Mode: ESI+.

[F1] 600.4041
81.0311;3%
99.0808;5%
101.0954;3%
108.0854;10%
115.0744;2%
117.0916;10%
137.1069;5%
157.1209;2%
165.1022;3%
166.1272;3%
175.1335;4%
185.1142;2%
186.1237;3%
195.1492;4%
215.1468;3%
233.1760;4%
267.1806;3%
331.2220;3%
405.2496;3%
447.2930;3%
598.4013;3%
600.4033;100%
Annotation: By mass alone: 165.1022 C9H13N2O+, 137.1069 C8H13N2+, 99.0808 C6H11O+. No confident formula. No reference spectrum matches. Elutes at 512 s.

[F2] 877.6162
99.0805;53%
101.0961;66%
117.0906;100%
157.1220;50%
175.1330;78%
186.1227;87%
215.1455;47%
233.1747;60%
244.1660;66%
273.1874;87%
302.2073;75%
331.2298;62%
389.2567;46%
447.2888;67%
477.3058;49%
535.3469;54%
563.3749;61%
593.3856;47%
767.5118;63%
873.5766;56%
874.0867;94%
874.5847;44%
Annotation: By mass alone: 157.1220 C9H17O2+, 117.0906 C6H13O2+, 101.0961 C6H13O+, 99.0805 C6H11O+. No confident formula. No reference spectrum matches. Elutes at 513 s.

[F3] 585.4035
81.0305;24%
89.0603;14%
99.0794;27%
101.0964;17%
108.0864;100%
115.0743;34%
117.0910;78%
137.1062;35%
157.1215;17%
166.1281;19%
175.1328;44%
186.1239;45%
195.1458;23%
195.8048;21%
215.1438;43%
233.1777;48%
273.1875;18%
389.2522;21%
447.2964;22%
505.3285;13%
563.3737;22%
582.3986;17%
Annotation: By mass alone: 117.0910 C6H13O2+, 101.0964 C6H13O+. No confident formula. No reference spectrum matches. Elutes at 513 s.

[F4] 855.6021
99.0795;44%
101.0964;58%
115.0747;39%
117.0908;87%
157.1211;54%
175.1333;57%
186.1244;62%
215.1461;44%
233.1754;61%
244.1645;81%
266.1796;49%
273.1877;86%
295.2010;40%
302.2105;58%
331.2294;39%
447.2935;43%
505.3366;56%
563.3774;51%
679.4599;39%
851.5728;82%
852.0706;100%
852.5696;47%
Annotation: By mass alone: 117.0908 C6H13O2+, 101.0964 C6H13O+. No confident formula. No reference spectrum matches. Elutes at 514 s.

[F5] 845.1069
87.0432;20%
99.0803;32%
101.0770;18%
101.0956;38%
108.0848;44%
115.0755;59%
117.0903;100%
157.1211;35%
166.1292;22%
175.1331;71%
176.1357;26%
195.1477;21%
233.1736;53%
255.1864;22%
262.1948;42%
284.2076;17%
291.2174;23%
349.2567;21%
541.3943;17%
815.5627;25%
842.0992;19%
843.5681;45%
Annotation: By mass alone: 115.0755 C6H11O2+, 99.0803 C6H11O+, 87.0432 C4H7O2+. No confident formula. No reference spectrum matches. Elutes at 514 s.

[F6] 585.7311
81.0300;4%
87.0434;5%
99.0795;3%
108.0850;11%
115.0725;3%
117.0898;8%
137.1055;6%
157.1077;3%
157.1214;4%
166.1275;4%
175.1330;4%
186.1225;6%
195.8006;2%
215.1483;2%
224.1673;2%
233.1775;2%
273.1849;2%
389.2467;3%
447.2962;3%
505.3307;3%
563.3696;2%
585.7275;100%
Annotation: By mass alone: 157.1077 C6H13N4O+, 87.0434 C4H7O2+. No confident formula. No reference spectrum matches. Elutes at 515 s.

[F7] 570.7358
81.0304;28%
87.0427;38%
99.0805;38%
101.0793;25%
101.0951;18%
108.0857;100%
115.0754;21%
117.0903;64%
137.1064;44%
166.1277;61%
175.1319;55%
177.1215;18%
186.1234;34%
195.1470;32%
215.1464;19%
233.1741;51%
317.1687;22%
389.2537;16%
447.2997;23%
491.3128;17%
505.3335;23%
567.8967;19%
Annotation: By mass alone: 137.1064 C8H13N2+, 115.0754 C6H11O2+, 99.0805 C6H11O+. No confident formula. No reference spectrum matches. Elutes at 515 s.

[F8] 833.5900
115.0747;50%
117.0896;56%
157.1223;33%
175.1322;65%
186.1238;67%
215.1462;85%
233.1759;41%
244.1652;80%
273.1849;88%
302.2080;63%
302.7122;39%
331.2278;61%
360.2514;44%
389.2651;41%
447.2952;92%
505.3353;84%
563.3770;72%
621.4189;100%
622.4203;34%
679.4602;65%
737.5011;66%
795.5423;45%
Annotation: By mass alone: 157.1223 C9H17O2+. No confident formula. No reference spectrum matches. Elutes at 516 s.

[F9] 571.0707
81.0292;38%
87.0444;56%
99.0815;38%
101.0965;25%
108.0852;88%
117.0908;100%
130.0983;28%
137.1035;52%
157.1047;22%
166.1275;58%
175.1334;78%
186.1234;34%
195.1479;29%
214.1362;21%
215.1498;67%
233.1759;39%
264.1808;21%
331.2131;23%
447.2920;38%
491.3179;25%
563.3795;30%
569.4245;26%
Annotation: By mass alone: 117.0908 C6H13O2+, 101.0965 C6H13O+, 87.0444 C4H7O2+. No confident formula. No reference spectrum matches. Elutes at 516 s.

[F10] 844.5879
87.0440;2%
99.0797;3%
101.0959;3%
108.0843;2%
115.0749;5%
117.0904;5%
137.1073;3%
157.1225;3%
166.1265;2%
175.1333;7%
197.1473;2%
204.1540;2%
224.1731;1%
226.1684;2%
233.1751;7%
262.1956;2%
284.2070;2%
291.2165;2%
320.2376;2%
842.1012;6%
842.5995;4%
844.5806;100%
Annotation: By mass alone: 157.1225 C9H17O2+, 137.1073 C8H13N2+, 101.0959 C6H13O+, 87.0440 C4H7O2+. No confident formula. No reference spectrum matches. Elutes at 516 s.

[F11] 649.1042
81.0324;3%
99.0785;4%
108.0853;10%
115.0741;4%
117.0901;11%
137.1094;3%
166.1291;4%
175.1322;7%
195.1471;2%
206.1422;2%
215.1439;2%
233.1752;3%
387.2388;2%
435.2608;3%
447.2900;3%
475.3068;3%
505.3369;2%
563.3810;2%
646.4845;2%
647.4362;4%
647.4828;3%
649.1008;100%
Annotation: No confident formula. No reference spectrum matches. Elutes at 517 s.

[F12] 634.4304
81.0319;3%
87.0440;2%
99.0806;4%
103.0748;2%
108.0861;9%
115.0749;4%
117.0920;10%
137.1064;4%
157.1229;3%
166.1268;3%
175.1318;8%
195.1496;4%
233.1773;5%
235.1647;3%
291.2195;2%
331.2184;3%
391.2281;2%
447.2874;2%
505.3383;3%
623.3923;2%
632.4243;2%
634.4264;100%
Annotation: By mass alone: 137.1064 C8H13N2+, 99.0806 C6H11O+, 87.0440 C4H7O2+. No confident formula. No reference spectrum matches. Elutes at 518 s.

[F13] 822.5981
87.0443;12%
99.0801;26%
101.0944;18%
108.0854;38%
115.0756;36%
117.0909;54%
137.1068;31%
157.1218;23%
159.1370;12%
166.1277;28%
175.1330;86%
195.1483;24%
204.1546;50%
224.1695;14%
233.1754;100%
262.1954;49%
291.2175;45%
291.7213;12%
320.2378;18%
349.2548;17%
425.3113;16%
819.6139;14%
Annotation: Tentative composition C47H85NO8P+. Elutes at 519 s.
Peak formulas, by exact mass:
- 87.0443: C4H7O2+
- 99.0801: C6H11O+
- 115.0756: C6H11O2+
- 117.0909: C6H13O2+
- 157.1218: C9H17O2+
- 159.1370: C9H19O2+
- 175.1330: C9H19O3+
- 233.1754: C12H25O4+
- 291.2175: C18H29NO2+•
- 320.2378: C23H30N+

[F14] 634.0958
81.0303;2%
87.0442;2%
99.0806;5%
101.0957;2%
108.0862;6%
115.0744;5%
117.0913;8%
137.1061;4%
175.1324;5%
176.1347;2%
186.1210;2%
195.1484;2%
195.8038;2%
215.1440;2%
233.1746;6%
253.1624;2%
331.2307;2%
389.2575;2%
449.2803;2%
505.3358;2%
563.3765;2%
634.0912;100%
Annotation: By mass alone: 117.0913 C6H13O2+, 99.0806 C6H11O+, 87.0442 C4H7O2+. No confident formula. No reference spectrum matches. Elutes at 519 s.

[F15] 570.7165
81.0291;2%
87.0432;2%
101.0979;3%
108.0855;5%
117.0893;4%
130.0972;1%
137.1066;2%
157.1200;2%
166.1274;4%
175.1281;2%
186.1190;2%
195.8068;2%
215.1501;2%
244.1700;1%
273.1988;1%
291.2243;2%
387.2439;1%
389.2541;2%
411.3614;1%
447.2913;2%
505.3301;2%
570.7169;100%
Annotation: By mass alone: 137.1066 C8H13N2+, 130.0972 C5H12N3O+, 87.0432 C4H7O2+. No confident formula. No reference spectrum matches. Elutes at 520 s.

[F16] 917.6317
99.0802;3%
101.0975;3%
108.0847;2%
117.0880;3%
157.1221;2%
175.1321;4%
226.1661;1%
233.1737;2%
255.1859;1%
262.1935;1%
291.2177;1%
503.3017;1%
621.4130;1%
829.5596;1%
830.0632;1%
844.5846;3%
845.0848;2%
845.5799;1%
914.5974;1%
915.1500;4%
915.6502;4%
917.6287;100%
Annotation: By mass alone: 157.1221 C9H17O2+, 99.0802 C6H11O+. No confident formula. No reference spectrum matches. Elutes at 520 s.

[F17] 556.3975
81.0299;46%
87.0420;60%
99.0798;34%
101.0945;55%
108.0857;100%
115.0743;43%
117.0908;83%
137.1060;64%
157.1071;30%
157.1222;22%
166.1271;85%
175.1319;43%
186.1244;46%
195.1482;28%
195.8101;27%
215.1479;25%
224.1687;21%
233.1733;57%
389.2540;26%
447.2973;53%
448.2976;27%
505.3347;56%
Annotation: By mass alone: 157.1222 C9H17O2+, 117.0908 C6H13O2+. No confident formula. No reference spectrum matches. Elutes at 520 s.

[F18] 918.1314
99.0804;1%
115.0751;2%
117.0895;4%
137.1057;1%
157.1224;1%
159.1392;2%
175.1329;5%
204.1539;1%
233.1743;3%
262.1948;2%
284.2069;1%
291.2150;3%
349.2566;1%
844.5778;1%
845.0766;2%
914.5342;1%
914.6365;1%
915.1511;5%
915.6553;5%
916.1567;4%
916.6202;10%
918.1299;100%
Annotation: By mass alone: 157.1224 C9H17O2+, 115.0751 C6H11O2+, 99.0804 C6H11O+. No confident formula. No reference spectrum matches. Elutes at 521 s.

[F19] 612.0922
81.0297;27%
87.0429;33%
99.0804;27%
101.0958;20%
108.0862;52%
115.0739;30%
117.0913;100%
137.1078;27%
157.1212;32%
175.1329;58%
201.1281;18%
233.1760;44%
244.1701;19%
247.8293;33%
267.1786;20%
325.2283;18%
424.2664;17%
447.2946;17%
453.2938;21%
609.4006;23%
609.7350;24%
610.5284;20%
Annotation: By mass alone: 137.1078 C8H13N2+, 117.0913 C6H13O2+, 101.0958 C6H13O+, 99.0804 C6H11O+. No confident formula. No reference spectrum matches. Elutes at 521 s.

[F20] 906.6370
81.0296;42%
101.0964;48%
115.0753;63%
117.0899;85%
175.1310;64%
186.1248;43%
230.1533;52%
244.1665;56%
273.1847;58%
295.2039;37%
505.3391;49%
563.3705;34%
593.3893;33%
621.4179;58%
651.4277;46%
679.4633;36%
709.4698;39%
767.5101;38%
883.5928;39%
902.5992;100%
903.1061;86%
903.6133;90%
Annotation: By mass alone: 115.0753 C6H11O2+, 101.0964 C6H13O+. No confident formula. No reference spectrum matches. Elutes at 521 s.

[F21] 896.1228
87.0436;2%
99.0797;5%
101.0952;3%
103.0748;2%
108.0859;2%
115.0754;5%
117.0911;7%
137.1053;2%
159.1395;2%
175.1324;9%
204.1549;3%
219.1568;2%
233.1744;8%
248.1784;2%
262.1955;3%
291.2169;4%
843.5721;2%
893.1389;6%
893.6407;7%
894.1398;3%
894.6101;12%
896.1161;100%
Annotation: By mass alone: 117.0911 C6H13O2+, 115.0754 C6H11O2+, 87.0436 C4H7O2+. No confident formula. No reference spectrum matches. Elutes at 522 s.

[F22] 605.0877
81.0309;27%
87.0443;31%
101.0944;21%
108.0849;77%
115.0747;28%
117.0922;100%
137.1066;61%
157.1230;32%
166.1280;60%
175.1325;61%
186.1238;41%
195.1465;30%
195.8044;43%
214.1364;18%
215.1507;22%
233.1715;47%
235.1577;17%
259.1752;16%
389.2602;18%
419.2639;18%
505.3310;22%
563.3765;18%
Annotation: By mass alone: 137.1066 C8H13N2+, 87.0443 C4H7O2+. No confident formula. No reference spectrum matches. Elutes at 522 s.
